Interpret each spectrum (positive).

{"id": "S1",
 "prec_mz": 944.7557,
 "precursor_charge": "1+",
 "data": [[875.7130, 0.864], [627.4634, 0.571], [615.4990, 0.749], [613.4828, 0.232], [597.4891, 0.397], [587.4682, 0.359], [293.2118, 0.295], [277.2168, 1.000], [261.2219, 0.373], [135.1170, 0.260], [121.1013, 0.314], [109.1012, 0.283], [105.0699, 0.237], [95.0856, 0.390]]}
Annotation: Best ion formula, uncertain: C57H102NO9+. RT 7.7 min. Energy setting: 35.
Annotated peaks: 95.0856: C7H11+; 105.0699: C8H9+; 109.1012: C8H13+; 121.1013: C9H13+; 135.1170: C10H15+; 261.2219: C18H29O+; 277.2168: C18H29O2+; 293.2118: C18H29O3+; 587.4682: C37H63O5+; 597.4891: C39H65O4+; 613.4828: C39H65O5+; 615.4990: C39H67O5+; 627.4634: C39H63O6+

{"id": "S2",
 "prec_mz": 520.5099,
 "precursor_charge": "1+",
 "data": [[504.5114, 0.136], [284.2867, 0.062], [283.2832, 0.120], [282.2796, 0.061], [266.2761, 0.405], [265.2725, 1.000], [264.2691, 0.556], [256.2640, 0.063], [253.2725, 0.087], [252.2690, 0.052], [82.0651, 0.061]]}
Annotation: Composition C34H66NO2+; not identified further. Some main peaks are unassigned, so the spectrum may be mixed. RT 7.7 min. Energy setting: 35.

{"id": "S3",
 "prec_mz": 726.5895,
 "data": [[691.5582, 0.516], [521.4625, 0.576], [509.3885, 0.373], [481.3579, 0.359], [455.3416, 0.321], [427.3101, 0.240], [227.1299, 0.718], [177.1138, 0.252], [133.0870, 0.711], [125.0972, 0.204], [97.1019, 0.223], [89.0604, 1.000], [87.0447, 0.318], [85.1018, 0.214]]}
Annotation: Best ion formula, uncertain: C42H80NO8+. The spectrum may be mixed. RT 7.7 min. Energy setting: 35.

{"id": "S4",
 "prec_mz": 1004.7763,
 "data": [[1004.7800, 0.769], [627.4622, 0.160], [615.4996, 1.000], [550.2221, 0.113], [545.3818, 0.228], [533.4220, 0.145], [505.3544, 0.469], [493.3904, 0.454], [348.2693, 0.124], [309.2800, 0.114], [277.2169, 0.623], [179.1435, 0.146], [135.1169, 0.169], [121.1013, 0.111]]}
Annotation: Fragments with one fitting formula: 135.1169 C10H15+, 121.1013 C9H13+. No confident formula. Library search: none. RT 7.7 min. Energy setting: 35.

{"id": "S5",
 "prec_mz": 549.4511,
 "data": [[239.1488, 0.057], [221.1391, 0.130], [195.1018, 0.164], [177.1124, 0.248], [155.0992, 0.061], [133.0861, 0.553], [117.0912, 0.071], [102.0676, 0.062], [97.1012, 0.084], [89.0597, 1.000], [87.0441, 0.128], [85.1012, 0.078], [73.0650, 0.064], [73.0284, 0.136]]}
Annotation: Best ion formula, uncertain: C34H61O5+. This ion alone may not settle the call. The spectrum may be mixed. RT 7.8 min. Energy setting: 35.
Annotated peaks: 73.0284: C3H5O2+; 73.0650: C4H9O+; 85.1012: C6H13+; 87.0441: C4H7O2+; 97.1012: C7H13+; 117.0912: C6H13O2+; 195.1018: C11H15O3+

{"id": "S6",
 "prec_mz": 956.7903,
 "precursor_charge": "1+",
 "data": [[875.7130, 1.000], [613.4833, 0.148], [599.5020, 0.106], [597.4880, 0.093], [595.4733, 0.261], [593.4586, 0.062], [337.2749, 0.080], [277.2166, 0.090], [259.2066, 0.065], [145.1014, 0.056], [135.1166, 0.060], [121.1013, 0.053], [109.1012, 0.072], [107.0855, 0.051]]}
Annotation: Fragments with one fitting formula: 145.1014 C11H13+, 135.1166 C10H15+, 121.1013 C9H13+, 109.1012 C8H13+, 107.0855 C8H11+. No confident formula. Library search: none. RT 7.8 min. Energy setting: 35.

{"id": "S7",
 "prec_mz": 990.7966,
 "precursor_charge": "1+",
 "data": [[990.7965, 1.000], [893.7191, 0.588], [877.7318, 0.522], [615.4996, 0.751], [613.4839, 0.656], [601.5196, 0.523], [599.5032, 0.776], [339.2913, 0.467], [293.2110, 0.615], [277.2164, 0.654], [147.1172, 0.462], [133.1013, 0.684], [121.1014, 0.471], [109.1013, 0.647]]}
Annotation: Fragments with one fitting formula: 147.1172 C11H15+, 121.1014 C9H13+, 109.1013 C8H13+. No confident formula. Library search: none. RT 7.8 min. Energy setting: 35.

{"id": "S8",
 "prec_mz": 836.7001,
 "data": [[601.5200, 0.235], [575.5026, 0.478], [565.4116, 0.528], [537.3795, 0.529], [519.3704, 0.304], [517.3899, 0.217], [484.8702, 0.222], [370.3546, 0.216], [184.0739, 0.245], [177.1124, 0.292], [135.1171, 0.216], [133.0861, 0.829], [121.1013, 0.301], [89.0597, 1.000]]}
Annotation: Fragments with one fitting formula: 135.1171 C10H15+, 121.1013 C9H13+, 89.0597 C4H9O2+. Commonly read as 89.0597 (polyethylene glycol unit), though other structures fit. No confident formula. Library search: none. The spectrum may be mixed. RT 7.8 min. Energy setting: 35.

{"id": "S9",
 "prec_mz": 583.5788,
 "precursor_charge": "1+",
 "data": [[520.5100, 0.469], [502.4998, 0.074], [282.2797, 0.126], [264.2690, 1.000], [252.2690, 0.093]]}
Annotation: Tentatively the lipid Cer 36:1;O2 (C36H71NO3, [M+NH4]+). RT 7.8 min. Energy setting: 35.
Annotated peaks: 252.2690: C17H34N+; 264.2690: C18H34N+; 282.2797: C18H36NO+; 502.4998: C34H64NO+ (C2H11NO2 lost); 520.5100: C34H66NO2+ (C2H9NO lost)

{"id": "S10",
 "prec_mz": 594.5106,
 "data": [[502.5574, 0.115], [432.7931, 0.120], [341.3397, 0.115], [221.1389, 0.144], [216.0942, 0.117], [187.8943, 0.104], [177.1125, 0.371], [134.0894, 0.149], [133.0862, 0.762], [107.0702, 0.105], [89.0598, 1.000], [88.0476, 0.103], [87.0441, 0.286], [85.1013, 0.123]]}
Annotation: Fragments with one fitting formula: 107.0702 C4H11O3+, 89.0598 C4H9O2+, 87.0441 C4H7O2+, 85.1013 C6H13+. Commonly read as 89.0598 (polyethylene glycol unit), though other structures fit. No confident formula. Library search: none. The spectrum may be mixed. RT 7.8 min. Energy setting: 35.

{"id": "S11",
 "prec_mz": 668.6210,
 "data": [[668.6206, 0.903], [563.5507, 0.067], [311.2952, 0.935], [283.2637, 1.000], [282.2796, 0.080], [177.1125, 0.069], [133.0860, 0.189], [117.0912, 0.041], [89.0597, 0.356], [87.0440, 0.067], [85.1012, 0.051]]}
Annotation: Best ion formula, uncertain: C41H82NO5+. A better scan would help confirm this. The spectrum may be mixed. RT 7.8 min. Energy setting: 35.
Annotated peaks: 85.1012: C6H13+; 87.0440: C4H7O2+; 117.0912: C6H13O2+; 282.2796: C18H36NO+; 283.2637: C18H35O2+; 311.2952: C20H39O2+; 668.6206: C41H82NO5+ precursor

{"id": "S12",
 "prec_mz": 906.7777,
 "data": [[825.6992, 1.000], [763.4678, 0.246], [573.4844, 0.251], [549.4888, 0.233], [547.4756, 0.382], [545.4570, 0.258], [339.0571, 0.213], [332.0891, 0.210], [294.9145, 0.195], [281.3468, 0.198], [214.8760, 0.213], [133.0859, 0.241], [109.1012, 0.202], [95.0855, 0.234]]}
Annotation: Best ion formula, uncertain: C55H104NO8+. A better scan would help confirm this. RT 7.8 min. Energy setting: 35.

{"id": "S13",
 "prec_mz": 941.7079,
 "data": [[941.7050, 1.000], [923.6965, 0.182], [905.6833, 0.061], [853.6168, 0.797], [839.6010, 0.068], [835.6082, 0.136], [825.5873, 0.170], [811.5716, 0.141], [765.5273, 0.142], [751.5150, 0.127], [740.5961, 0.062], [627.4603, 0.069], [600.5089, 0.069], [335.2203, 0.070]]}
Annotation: Best ion formula, uncertain: C55H98NaO10+. This spectrum alone may not be enough to confirm it. RT 7.8 min. Energy setting: 35.
Annotated peaks: 335.2203: C18H32NaO4+; 811.5716: C47H80NaO9+; 825.5873: C48H82NaO9+; 839.6010: C49H84NaO9+; 853.6168: C50H86NaO9+ (C5H12O lost); 923.6965: C55H96NaO9+ (H2O lost); 941.7050: C55H98NaO10+ precursor

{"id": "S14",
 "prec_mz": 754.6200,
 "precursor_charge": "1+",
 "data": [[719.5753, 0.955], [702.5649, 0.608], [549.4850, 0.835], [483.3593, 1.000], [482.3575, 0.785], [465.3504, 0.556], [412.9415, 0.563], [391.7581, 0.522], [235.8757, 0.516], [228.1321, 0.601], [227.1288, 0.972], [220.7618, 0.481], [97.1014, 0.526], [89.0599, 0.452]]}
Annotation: Best ion formula, uncertain: C44H84NO8+. A better scan would help confirm this. RT 7.8 min. Energy setting: 35.

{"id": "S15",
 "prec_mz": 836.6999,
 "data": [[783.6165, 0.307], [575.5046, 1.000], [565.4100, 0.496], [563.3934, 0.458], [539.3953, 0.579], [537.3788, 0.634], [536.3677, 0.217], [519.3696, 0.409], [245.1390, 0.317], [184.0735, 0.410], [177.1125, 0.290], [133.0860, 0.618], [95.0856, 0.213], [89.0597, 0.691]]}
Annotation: Fragments with one fitting formula: 95.0856 C7H11+, 89.0597 C4H9O2+. Commonly read as 89.0597 (polyethylene glycol unit), though other structures fit. No confident formula. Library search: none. The spectrum may be mixed. RT 7.8 min. Energy setting: 35.

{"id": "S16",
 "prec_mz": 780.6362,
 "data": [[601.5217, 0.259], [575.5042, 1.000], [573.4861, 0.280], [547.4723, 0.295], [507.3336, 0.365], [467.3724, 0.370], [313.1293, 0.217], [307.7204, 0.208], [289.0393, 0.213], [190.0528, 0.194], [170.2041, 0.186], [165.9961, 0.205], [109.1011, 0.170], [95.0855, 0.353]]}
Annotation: Fragments with one fitting formula: 109.1011 C8H13+, 95.0855 C7H11+. No confident formula. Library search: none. RT 7.8 min. Energy setting: 35.

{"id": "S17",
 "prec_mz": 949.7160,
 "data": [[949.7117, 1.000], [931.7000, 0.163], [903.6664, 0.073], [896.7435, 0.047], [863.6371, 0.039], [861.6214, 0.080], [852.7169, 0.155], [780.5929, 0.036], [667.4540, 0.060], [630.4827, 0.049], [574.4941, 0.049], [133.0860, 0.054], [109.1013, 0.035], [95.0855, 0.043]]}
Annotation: Best ion formula, uncertain: C57H98NaO9+. The spectrum may be mixed. RT 7.8 min. Energy setting: 35.
Annotated peaks: 95.0855: C7H11+; 109.1013: C8H13+; 630.4827: C37H67NaO6+•; 667.4540: C39H64NaO7+; 780.5929: C49H80O7+•; 861.6214: C52H86NaO8+ (C5H12O lost); 903.6664: C55H92NaO8+ (C2H6O lost); 931.7000: C57H96NaO8+ (H2O lost); 949.7117: C57H98NaO9+ precursor

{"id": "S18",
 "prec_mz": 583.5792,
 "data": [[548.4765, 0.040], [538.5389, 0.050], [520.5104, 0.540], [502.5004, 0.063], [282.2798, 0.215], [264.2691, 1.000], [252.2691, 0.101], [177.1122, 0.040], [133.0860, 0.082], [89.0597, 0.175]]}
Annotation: Tentatively the lipid Cer 36:1;O2 (C36H71NO3, [M+NH4]+). The spectrum may be mixed. RT 7.8 min. Energy setting: 35.
Annotated peaks: 252.2691: C17H34N+; 264.2691: C18H34N+; 282.2798: C18H36NO+; 502.5004: C34H64NO+ (C2H11NO2 lost); 520.5104: C34H66NO2+ (C2H9NO lost)

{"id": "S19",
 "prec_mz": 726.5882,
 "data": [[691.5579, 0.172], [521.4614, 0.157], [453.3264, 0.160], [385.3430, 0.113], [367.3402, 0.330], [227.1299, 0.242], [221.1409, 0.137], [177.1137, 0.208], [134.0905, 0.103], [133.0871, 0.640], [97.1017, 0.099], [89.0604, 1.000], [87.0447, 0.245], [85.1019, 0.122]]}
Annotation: Fragments with one fitting formula: 97.1017 C7H13+, 89.0604 C4H9O2+, 87.0447 C4H7O2+, 85.1019 C6H13+. Commonly read as 89.0604 (polyethylene glycol unit), though other structures fit. No confident formula. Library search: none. The spectrum may be mixed. RT 7.8 min. Energy setting: 35.

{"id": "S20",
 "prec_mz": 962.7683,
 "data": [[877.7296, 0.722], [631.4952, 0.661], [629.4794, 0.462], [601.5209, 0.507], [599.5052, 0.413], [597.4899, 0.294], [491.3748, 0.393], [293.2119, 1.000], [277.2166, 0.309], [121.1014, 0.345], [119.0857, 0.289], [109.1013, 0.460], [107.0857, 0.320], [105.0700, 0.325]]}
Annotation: Best ion formula, uncertain: C57H104NO10+. RT 7.9 min. Energy setting: 35.
Annotated peaks: 105.0700: C8H9+; 107.0857: C8H11+; 109.1013: C8H13+; 119.0857: C9H11+; 121.1014: C9H13+; 277.2166: C18H29O2+; 293.2119: C18H29O3+; 491.3748: C30H51O5+; 597.4899: C39H65O4+; 599.5052: C39H67O4+; 601.5209: C39H69O4+; 629.4794: C39H65O6+; 631.4952: C39H67O6+

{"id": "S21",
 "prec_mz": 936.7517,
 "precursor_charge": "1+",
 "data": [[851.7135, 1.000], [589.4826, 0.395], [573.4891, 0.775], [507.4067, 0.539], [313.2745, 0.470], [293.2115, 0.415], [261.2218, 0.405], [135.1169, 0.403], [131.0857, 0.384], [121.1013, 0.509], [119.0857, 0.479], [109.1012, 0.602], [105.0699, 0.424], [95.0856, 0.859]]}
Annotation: Fragments with one fitting formula: 135.1169 C10H15+, 131.0857 C10H11+, 121.1013 C9H13+, 119.0857 C9H11+, 109.1012 C8H13+, 105.0699 C8H9+, 95.0856 C7H11+. No confident formula. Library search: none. RT 7.9 min. Energy setting: 35.

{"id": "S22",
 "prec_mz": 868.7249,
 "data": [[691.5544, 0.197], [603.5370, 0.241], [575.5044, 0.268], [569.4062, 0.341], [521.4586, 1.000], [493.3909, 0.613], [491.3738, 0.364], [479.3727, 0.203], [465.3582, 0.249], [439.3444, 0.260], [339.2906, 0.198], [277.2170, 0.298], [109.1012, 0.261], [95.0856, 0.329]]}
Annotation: Fragments with one fitting formula: 109.1012 C8H13+, 95.0856 C7H11+. No confident formula. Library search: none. RT 7.9 min. Energy setting: 35.

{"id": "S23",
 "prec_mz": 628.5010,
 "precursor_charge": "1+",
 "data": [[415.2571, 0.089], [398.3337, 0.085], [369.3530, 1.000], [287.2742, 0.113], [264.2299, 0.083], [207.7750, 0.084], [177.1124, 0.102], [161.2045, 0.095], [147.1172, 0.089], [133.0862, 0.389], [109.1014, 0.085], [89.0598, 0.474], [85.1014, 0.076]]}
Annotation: Best ion formula, uncertain: C32H70NO10+. A better scan would help confirm this. RT 7.9 min. Energy setting: 35.
Chance of each structure for C32H66O10 [M+NH4]+: CCCCCCCCCCCCCCOCCOCCOCCOCCOCCOCCOCCOCCOCCO 0.24; CCCCCCCCOCCOCCOCCOCCOCCOCCOCCOCCOCCOCCCCCC 0.04; none of these 0.72
Annotated peaks: 85.1014: C6H13+; 89.0598: C4H9O2+; 109.1014: C8H13+; 147.1172: C11H15+; 177.1124: C8H17O4+; 287.2742: C21H35+

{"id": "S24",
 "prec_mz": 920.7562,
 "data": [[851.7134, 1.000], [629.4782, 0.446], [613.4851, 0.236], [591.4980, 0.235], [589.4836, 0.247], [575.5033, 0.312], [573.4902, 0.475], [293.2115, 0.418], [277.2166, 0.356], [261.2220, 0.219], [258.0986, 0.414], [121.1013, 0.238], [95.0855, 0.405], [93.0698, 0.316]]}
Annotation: Best ion formula, uncertain: C55H102NO9+. RT 7.9 min. Energy setting: 35.
Annotated peaks: 93.0698: C7H9+; 95.0855: C7H11+; 121.1013: C9H13+; 261.2220: C18H29O+; 277.2166: C18H29O2+; 293.2115: C18H29O3+; 573.4902: C37H65O4+; 575.5033: C37H67O4+; 589.4836: C37H65O5+; 591.4980: C37H67O5+

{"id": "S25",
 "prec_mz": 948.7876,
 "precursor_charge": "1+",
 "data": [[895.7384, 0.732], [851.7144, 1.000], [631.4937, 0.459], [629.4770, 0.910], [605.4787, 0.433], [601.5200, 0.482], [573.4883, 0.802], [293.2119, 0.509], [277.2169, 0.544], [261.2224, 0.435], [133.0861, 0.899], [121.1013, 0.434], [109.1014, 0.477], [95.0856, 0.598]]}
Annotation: Fragments with one fitting formula: 121.1013 C9H13+, 109.1014 C8H13+, 95.0856 C7H11+. No confident formula. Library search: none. RT 7.9 min. Energy setting: 35.

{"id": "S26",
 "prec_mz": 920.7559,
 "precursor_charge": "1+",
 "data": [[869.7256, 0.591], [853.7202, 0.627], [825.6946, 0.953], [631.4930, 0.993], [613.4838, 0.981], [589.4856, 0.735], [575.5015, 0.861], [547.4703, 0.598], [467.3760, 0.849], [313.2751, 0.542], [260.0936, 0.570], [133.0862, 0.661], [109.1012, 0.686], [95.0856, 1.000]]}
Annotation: Best ion formula, uncertain: C55H102NO9+. A better scan would help confirm this. RT 7.9 min. Energy setting: 35.
Annotated peaks: 95.0856: C7H11+; 109.1012: C8H13+; 313.2751: C19H37O3+; 467.3760: C31H49NO2+•; 547.4703: C35H63O4+; 575.5015: C37H67O4+; 631.4930: C39H67O6+; 825.6946: C53H93O6+ (C2H9NO3 lost)

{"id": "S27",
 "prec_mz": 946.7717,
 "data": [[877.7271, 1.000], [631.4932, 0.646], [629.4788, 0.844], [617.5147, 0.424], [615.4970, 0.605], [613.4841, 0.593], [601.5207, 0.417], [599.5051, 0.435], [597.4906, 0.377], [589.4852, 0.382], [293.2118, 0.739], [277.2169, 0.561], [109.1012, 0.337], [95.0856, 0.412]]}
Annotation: Best ion formula, uncertain: C57H104NO9+. RT 7.9 min. Energy setting: 35.
Annotated peaks: 95.0856: C7H11+; 109.1012: C8H13+; 277.2169: C18H29O2+; 293.2118: C18H29O3+; 589.4852: C37H65O5+; 599.5051: C39H67O4+; 601.5207: C39H69O4+; 613.4841: C39H65O5+; 615.4970: C39H67O5+; 617.5147: C39H69O5+; 629.4788: C39H65O6+; 631.4932: C39H67O6+

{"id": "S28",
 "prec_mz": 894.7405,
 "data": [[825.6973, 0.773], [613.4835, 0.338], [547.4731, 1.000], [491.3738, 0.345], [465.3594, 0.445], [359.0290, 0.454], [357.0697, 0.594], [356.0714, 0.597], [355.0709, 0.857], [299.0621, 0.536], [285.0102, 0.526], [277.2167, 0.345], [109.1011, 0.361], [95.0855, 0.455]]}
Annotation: Fragments with one fitting formula: 109.1011 C8H13+, 95.0855 C7H11+. No confident formula. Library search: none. The spectrum may be mixed. RT 7.9 min. Energy setting: 35.

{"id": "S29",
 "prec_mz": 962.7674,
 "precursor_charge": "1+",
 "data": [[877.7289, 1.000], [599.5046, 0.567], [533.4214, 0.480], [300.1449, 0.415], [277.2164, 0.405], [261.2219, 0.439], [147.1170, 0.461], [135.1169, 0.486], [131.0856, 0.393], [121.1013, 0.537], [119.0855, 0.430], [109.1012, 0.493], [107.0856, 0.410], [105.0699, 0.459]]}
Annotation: Fragments with one fitting formula: 147.1170 C11H15+, 135.1169 C10H15+, 131.0856 C10H11+, 121.1013 C9H13+, 119.0855 C9H11+, 109.1012 C8H13+, 107.0856 C8H11+, 105.0699 C8H9+. No confident formula. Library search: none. RT 7.9 min. Energy setting: 35.

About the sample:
Organism or sample type: Homo sapiens
Mass spectrometer: Obitrap ID-X Tribrid
Time: 2-10 days (fresh, pre-placement)
Method: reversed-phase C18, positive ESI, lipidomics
Clinical group: deceased body donor
Decomposition stage: Fresh
Material: tibial bone
Study: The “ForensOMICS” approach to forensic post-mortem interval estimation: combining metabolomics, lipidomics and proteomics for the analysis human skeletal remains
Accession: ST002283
